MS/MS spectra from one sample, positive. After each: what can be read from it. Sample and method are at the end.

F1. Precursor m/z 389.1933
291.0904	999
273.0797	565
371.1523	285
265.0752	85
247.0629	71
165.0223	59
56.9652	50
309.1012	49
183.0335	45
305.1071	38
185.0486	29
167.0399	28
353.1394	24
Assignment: Best ion formula, uncertain: C20H30NaO6+. This scan alone may not settle the call. Much of the strong signal is not assigned to this ion. The spectrum may be mixed. RT 10.3 min. Energy setting: 32.

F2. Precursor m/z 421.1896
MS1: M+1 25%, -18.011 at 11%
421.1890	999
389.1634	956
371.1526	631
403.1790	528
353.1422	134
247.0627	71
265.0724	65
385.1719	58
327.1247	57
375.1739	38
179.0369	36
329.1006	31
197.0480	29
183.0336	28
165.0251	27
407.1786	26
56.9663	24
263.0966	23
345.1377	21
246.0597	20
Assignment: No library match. No confident formula. Neutral losses: H2O to 403.1790, CH4O to 389.1634. RT 10.4 min. Energy setting: 32.

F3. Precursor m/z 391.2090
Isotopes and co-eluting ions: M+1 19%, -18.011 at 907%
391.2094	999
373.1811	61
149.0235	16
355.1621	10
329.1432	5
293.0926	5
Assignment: Best ion formula, uncertain: C20H32NaO6+. This scan alone may not settle the call. RT 10.3 min. Energy setting: 32.

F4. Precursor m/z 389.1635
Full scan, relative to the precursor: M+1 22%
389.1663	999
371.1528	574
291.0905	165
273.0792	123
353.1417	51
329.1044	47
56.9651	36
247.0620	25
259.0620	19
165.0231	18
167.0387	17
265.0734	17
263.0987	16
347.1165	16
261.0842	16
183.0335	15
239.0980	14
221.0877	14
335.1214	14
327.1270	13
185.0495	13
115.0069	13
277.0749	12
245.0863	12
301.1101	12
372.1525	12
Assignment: Likely metal adduct ion. Confidence 0.52. RT 10.3 min. Energy setting: 32.

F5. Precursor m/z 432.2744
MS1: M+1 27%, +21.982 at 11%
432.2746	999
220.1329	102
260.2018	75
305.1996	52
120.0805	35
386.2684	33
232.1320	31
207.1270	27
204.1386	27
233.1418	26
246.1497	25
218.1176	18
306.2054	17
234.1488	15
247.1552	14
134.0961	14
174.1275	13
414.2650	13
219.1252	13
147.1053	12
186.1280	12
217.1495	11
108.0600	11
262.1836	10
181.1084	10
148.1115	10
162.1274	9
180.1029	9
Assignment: Best ion formula, uncertain: C25H38NO5+. Confidence 0.81. RT 10.4 min. Energy setting: 32.
Annotated peaks: 120.0805 = C8H10N+; 134.0961 = C9H12N+; 147.1053 = C10H13N+•; 148.1115 = C10H14N+; 162.1274 = C11H16N+; 174.1275 = C12H16N+; 180.1029 = C10H14NO2+; 186.1280 = C13H16N+; 204.1386 = C13H18NO+; 218.1176 = C13H16NO2+; 219.1252 = C13H17NO2+•; 220.1329 = C13H18NO2+; 233.1418 = C14H19NO2+•; 234.1488 = C14H20NO2+; 246.1497 = C15H20NO2+; 260.2018 = C17H26NO+; 305.1996 = C18H27NO3+•; 386.2684 = C24H36NO3+; 414.2650 = C25H36NO4+; 432.2746 = C25H38NO5+ precursor

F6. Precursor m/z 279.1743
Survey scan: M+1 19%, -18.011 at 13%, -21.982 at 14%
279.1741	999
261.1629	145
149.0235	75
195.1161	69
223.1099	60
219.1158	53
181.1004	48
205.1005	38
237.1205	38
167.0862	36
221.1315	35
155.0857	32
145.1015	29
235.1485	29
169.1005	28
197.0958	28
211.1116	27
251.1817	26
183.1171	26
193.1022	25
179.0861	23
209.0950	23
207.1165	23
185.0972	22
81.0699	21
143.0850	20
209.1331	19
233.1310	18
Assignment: The ion is C20H23O+. Confidence 0.97. RT 10.3 min. Energy setting: 32.
Annotated peaks: 81.0699 = C6H9+; 143.0850 = C11H11+; 145.1015 = C11H13+; 155.0857 = C12H11+; 167.0862 = C13H11+; 169.1005 = C13H13+; 179.0861 = C14H11+; 181.1004 = C14H13+; 183.1171 = C14H15+; 185.0972 = C13H13O+; 193.1022 = C15H13+; 195.1161 = C15H15+; 197.0958 = C14H13O+; 205.1005 = C16H13+; 207.1165 = C16H15+; 209.1331 = C16H17+; 211.1116 = C15H15O+; 235.1485 = C18H19+; 279.1741 = C20H23O+ precursor

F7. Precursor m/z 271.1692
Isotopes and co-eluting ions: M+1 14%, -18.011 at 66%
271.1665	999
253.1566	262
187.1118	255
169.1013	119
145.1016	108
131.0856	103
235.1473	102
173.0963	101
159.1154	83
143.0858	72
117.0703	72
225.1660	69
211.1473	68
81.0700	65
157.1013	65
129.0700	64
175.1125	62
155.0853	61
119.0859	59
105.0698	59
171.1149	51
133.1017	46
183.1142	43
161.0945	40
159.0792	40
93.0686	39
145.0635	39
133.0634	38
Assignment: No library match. No confident formula. Neutral losses: 2 H2O to 235.1473, C2H4O2 to 211.1473. Fragments with one fitting formula: 169.1013 C13H13+, 157.1013 C12H13+, 155.0853 C12H11+, 145.1016 C11H13+, 143.0858 C11H11+, 133.1017 C10H13+, 131.0856 C10H11+, 129.0700 C10H9+, 119.0859 C9H11+, 117.0703 C9H9+, 105.0698 C8H9+, 81.0700 C6H9+. RT 10.4 min. Energy setting: 32.

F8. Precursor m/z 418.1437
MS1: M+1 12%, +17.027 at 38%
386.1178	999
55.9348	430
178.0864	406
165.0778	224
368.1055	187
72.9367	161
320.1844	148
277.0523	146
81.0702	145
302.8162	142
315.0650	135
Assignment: Probably not a sample metabolite as such: iron adduct ion, FeC18H33NO4Cl+. This scan alone may not settle the call. Confidence 0.76. RT 10.3 min. Energy setting: 32.

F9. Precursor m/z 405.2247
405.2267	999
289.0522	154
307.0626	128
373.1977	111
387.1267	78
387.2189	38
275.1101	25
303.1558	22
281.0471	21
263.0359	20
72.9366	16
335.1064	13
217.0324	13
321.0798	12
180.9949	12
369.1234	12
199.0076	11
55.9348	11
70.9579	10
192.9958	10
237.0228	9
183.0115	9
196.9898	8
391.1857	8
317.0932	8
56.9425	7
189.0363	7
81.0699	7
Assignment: The ion is C21H34NaO6+. This scan alone may not settle the call. The spectrum may be mixed. RT 10.3 min. Energy setting: 32.

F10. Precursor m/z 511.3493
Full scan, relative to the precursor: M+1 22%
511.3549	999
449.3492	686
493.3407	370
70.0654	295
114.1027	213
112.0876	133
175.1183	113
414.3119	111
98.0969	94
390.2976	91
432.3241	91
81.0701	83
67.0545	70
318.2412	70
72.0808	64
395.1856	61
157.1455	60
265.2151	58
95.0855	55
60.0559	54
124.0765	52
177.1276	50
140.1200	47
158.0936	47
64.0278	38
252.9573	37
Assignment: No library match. No confident formula. Fragments with one fitting formula: 114.1027 C5H12N3+, 98.0969 C6H12N+, 95.0855 C7H11+, 81.0701 C6H9+, 72.0808 C4H10N+, 70.0654 C4H8N+, 67.0545 C5H7+. Often a marker: 70.0654 (proline immonium); isomers are possible. RT 10.3 min. Energy setting: 32.

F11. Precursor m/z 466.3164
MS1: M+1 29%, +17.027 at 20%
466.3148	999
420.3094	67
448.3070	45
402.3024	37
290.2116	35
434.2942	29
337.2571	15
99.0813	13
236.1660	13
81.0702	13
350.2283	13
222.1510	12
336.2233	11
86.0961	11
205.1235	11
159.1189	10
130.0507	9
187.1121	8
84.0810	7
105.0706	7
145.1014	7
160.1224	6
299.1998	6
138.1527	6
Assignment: The ion is C26H44NO6+. RT 10.3 min. Energy setting: 32.

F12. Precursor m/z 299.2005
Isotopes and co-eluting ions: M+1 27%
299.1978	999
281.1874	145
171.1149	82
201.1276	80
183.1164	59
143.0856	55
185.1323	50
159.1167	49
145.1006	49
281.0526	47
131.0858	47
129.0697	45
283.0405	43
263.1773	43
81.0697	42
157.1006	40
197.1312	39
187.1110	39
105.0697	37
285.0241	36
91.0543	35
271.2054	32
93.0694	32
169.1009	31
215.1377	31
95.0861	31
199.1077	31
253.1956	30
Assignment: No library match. No confident formula. Neutral losses: CO to 271.2054, CH2O2 to 253.1956. Fragments with one fitting formula: 169.1009 C13H13+, 159.1167 C12H15+, 143.0856 C11H11+, 131.0858 C10H11+, 129.0697 C10H9+, 105.0697 C8H9+, 95.0861 C7H11+, 93.0694 C7H9+, 91.0543 C7H7+, 81.0697 C6H9+. Often a marker: 91.0543 (benzyl or tropylium); isomers are possible. RT 10.3 min. Energy setting: 32.

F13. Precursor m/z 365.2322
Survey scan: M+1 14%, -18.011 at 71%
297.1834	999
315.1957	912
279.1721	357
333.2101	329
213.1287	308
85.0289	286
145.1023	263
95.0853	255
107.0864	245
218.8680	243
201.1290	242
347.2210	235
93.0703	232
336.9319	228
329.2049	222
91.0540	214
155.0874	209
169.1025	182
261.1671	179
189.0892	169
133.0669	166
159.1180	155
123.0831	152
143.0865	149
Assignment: Best ion formula, uncertain: C21H33O5+. This scan alone may not settle the call. RT 10.4 min. Energy setting: 32.

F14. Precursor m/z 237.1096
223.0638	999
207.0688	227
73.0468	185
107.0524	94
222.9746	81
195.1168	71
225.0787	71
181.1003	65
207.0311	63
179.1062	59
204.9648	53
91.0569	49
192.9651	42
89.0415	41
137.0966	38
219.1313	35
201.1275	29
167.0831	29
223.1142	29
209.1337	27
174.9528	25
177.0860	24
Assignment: Likely siloxane background ion. Confidence 0.95. The spectrum may be mixed. RT 10.3 min. Energy setting: 32.

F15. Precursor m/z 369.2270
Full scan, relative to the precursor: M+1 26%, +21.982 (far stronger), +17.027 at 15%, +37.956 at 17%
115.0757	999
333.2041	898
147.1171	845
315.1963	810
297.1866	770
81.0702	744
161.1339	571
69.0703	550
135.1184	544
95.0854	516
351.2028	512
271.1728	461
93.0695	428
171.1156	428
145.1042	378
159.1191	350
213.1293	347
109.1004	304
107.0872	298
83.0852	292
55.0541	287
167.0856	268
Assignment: The ion is C20H33O6+. This scan alone may not settle the call. Confidence 0.97. RT 10.3 min. Energy setting: 32.
Annotated peaks: 55.0541 = C4H7+; 69.0703 = C5H9+; 81.0702 = C6H9+; 83.0852 = C6H11+; 93.0695 = C7H9+; 95.0854 = C7H11+; 109.1004 = C8H13+; 115.0757 = C6H11O2+; 147.1171 = C11H15+; 167.0856 = C13H11+; 315.1963 = C20H27O3+

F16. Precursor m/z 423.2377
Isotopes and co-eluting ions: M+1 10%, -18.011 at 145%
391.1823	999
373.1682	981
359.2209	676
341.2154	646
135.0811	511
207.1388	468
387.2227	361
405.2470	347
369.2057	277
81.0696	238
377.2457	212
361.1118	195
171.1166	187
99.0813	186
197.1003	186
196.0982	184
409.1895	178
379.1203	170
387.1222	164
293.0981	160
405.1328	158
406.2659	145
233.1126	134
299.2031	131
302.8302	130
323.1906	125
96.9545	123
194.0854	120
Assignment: The ion is C23H35O7+. This scan alone may not settle the call. RT 10.3 min. Energy setting: 32.

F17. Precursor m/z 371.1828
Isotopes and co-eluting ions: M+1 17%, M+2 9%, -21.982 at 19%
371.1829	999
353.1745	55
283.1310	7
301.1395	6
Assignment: Best ion formula, uncertain: C20H28NaO5+. This scan alone may not settle the call. RT 10.3 min. Energy setting: 32.

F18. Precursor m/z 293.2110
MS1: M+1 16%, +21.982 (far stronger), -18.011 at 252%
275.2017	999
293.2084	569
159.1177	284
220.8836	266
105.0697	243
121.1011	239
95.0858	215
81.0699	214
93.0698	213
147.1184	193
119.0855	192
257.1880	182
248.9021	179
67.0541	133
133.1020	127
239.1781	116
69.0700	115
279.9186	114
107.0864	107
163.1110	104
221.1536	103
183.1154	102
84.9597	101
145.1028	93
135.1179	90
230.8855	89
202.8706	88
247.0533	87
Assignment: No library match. Ranked ion formulas (unconfirmed): C18H29O3+ (55% of fragment height). Assuming C18H29O3+: fragments: 275.2017 C18H27O2+, 221.1536 C14H21O2+, 163.1110 C11H15O+, 159.1177 C12H15+, 135.1179 C10H15+, 133.1020 C10H13+, 121.1011 C9H13+, 119.0855 C9H11+, 107.0864 C8H11+, 105.0697 C8H9+, 95.0858 C7H11+, 93.0698 C7H9+, 81.0699 C6H9+, 69.0700 C5H9+, 67.0541 C5H7+. Neutral losses: H2O to 275.2017. RT 10.4 min. Energy setting: 32.

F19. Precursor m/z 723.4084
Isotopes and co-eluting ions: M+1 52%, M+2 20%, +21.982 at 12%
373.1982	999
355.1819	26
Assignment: Best ion formula, uncertain: C40H60NaO10+. Confidence 0.71. RT 10.4 min. Energy setting: 32.
Annotated peaks: 373.1982 = C20H30NaO5+

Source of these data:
Organism: Homo sapiens
Instrument: Thermo Q Exactive HF-X Orbitrap
Clinical group: normal semen quality
Birth outcome: Not-live birth
Material: seminal plasma
Sample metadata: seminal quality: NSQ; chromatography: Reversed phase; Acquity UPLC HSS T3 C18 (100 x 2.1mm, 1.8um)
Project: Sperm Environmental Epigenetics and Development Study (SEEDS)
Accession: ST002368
